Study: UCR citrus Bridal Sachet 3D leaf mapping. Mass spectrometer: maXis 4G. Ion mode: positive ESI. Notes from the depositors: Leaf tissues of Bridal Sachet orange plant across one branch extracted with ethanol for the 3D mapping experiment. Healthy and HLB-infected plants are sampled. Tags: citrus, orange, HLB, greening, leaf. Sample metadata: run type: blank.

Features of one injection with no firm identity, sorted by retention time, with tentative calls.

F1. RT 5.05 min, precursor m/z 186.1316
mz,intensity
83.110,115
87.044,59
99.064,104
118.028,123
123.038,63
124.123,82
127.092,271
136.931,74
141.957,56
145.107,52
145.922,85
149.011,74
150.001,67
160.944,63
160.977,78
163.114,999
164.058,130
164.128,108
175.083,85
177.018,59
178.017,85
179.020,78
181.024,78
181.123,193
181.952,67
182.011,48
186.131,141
No confident formula. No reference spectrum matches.

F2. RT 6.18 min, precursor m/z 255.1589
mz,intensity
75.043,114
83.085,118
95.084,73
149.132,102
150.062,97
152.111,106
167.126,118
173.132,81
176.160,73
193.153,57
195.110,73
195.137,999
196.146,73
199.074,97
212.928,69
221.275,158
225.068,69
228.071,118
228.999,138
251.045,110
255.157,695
Neutral losses: C2H4O2 to 195.137. Small ions: 83.085 C6H11+, 75.043 C3H7O2+. Ranked ion formulas (unconfirmed): C14H23O4+ (41% of fragment height). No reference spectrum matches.

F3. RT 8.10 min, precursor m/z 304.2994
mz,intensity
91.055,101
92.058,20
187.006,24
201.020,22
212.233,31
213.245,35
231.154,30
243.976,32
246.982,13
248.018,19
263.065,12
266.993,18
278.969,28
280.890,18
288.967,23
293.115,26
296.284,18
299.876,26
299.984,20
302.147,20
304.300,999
The ion is C21H38N+.

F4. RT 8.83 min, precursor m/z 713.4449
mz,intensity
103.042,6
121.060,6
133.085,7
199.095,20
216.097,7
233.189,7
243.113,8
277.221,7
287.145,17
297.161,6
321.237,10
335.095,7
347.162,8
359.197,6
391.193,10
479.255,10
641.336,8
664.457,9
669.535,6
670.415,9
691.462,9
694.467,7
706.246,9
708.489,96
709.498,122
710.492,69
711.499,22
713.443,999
Best ion formula, uncertain: C36H66NaO12+. Another ion of the same compound would help confirm this.

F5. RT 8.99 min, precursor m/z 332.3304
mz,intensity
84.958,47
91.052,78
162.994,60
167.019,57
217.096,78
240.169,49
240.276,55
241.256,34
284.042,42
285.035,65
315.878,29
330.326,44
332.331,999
The ion is C23H42N+. This scan alone may not settle the call.

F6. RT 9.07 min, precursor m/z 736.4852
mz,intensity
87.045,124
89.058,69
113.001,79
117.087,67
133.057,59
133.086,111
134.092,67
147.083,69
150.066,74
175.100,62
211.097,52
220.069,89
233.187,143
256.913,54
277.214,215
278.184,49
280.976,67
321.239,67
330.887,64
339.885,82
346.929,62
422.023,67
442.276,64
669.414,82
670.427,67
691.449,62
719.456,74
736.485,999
Neutral losses: NH3 to 719.456. Small ions: 89.058 C4H9O2+, 87.045 C4H7O2+. Often a marker: 89.058 (polyethylene glycol unit); isomers are possible. No confident formula. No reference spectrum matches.

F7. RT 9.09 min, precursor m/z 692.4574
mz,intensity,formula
87.044,80,C4H7O2+
89.061,95,
117.068,54,C9H9+
131.083,68,
133.089,127,
135.083,85,
139.075,51,C8H11O2+
147.079,122,C10H11O+
148.082,51,
165.091,54,
191.101,66,
205.107,110,C9H17O5+
212.147,71,
233.191,268,
234.202,97,
277.219,205,
279.209,49,C21H27+
286.110,80,C9H20NO9+
300.187,49,
304.937,51,
343.210,61,C18H31O6+
376.022,46,
415.028,58,
463.086,51,
471.819,49,
580.334,66,C27H50NO12+
645.026,49,
692.457,999,C35H66NO12+ precursor
Best ion formula, uncertain: C35H66NO12+. This spectrum alone may not be enough to confirm it. Confidence 0.64.

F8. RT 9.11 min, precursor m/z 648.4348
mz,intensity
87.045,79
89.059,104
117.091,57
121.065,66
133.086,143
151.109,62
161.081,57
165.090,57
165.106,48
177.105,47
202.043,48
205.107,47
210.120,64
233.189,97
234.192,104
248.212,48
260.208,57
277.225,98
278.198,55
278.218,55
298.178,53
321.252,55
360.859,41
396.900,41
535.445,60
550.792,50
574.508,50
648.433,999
Best ion formula, uncertain: C34H63O11+. What was isolated is the M+1 isotope of that ion.

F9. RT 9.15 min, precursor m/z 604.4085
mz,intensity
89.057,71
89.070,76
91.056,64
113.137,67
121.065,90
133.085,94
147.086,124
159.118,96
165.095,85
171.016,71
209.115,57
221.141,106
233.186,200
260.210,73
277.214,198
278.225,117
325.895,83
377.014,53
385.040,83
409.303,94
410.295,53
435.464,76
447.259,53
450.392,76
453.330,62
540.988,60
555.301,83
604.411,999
Small ions: 89.070 C3H9N2O+. No confident formula. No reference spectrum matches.

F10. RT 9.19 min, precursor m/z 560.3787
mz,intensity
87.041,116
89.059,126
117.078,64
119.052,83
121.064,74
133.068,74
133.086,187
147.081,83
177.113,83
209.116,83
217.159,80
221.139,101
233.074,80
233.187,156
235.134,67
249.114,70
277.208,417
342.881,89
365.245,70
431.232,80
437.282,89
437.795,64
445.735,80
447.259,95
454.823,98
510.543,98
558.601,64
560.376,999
Best ion formula, uncertain: C29H54NO9+. This spectrum alone may not be enough to confirm it.

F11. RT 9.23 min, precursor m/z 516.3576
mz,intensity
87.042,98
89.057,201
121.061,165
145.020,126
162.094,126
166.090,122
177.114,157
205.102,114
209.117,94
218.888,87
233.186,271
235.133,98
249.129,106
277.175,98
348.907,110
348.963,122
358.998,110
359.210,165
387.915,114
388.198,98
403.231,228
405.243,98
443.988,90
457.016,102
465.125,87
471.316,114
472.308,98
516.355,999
Best ion formula, uncertain: C28H51O8+. What was isolated is the M+1 isotope of that ion.

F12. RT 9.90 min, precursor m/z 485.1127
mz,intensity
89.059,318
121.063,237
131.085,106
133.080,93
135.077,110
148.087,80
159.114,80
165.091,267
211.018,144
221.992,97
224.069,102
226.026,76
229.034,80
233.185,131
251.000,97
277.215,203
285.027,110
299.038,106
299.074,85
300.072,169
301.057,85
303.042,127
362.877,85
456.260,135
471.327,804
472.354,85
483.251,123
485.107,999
Small ions: 131.085 C10H11+, 89.059 C4H9O2+. Often a marker: 89.059 (polyethylene glycol unit); isomers are possible. No confident formula. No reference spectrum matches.

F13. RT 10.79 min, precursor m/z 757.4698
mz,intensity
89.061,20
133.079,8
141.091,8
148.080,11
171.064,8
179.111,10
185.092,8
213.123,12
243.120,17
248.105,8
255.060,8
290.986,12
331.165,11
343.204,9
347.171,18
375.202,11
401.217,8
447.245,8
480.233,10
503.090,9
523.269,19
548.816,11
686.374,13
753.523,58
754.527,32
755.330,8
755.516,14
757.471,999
Best ion formula, uncertain: C38H70NaO13+. Another ion of the same compound would help confirm this.

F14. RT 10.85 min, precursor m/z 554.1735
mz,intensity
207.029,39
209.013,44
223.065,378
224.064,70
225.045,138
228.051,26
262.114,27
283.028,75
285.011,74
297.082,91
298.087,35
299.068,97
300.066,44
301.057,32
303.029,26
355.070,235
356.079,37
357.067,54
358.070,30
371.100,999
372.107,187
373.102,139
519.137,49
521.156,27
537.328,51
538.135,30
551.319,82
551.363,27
Reads as siloxane background ion. Confidence 0.95.

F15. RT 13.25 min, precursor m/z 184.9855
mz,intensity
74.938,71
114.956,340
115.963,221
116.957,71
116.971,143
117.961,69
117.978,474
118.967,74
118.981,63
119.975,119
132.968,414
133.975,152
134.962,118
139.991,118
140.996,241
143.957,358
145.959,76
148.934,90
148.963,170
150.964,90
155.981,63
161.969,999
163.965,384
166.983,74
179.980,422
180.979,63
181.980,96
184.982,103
Reads as inorganic or metal-containing ion. This scan alone may not settle the call. Confidence 0.78.

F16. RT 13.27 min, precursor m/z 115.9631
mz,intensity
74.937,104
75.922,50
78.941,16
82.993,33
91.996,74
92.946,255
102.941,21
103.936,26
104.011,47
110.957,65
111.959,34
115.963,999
Reads as inorganic or metal-containing ion. Confidence 0.80.

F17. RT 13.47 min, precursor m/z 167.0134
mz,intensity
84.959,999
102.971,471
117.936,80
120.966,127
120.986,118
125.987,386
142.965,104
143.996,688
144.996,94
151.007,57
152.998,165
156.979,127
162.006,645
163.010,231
Reads as manganese adduct ion (MnC6H10NO+). Confidence 0.63.

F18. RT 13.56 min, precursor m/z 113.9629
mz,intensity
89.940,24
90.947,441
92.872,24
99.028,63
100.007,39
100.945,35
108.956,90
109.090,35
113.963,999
Reads as inorganic or metal-containing ion. Confidence 0.80.

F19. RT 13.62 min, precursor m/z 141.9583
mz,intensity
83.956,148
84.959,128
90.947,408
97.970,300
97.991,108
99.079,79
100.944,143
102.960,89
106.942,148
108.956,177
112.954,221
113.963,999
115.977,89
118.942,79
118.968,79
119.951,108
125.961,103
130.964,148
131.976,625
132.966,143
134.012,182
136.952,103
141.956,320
Reads as inorganic or metal-containing ion. Confidence 0.80.
